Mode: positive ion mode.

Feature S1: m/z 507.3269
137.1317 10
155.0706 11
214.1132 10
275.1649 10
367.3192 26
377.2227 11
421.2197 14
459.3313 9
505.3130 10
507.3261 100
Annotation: Small ions: 155.0706 C8H11O3+, 137.1317 C10H17+. Formula: undetermined. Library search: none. Elutes at 7.6 min.

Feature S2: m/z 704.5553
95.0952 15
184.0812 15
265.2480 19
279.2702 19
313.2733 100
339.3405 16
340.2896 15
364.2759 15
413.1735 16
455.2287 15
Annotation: Best ion formula, uncertain: C39H79NO7P+. Elutes at 9.1 min.

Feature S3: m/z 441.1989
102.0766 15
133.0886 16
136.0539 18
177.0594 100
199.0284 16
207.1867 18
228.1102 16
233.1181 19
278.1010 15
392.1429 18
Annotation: Best ion formula, uncertain: C24H29N2O6+. This scan alone may not settle the call. Much of the strong signal is not assigned to this ion. Elutes at 4.5 min.

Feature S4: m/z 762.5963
102.0863 6
184.0767 100 C12H10NO+
185.0765 10
279.9197 7
342.1810 7 C17H29NO4P+
649.3737 6
733.4795 7
760.4736 6
760.5301 12
762.6046 11 C42H85NO8P+ (precursor)
Annotation: Probably PC 34:0, C42H84NO8P, as [M+H]+. Elutes at 11.1 min.

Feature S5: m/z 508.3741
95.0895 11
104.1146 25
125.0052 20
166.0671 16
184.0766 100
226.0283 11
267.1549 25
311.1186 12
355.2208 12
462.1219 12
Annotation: Best ion formula, uncertain: C26H55NO6P+. Elutes at 7.1 min.

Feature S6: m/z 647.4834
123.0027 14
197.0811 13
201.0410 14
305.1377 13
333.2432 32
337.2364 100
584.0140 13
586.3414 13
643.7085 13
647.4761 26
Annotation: Tentative formulas, best first: C34H67N2O9+, score 0.11. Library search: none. Elutes at 9.1 min.

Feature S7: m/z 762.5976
80.9424 10
104.1149 9
161.1390 9
184.0768 100 C12H10NO+
186.0773 9
306.1807 9
420.9157 9
443.2558 9
556.3392 11
762.6006 12 C42H85NO8P+ (precursor)
Annotation: Probably PC 34:0, C42H84NO8P, as [M+H]+. Elutes at 6.7 min.

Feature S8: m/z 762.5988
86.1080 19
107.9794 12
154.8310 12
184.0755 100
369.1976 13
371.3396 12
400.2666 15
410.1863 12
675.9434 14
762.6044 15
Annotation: Probably PC 34:0, C42H84NO8P, as [M+H]+. Elutes at 12.0 min.

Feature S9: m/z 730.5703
97.1097 7
184.0750 8 C12H10NO+
308.3025 7
339.2877 100 C21H39O3+
340.2892 21
367.3181 29
368.3244 6
392.2884 11
589.5475 10
728.5099 6
Annotation: Best ion formula, uncertain: C41H81NO7P+. Class: Glycerophospholipids. Elutes at 10.7 min.

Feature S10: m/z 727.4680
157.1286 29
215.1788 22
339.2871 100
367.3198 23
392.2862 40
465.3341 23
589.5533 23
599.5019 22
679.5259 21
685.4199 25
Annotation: Precursor loses C3H6 to 685.4199. Formula: undetermined. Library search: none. Elutes at 11.0 min.

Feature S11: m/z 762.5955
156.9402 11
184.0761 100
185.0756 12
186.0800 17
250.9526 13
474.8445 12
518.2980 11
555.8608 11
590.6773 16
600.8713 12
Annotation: Best ion formula, uncertain: C42H85NO8P+. This scan alone may not settle the call. Much of the strong signal is not assigned to this ion. Elutes at 13.5 min.

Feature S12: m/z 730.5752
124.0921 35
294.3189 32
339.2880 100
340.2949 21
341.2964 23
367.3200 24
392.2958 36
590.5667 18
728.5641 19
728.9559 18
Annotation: Composition C41H81NO7P+; not identified further. Elutes at 11.7 min.

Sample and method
Sample origin: Mus musculus
MS platform: maXis
Extract: ethanol-water (9:1)
Sex: female
Genotype: germ free
Health: healthy
Method: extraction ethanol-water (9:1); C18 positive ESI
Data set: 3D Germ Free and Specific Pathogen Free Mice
Keywords: mouse
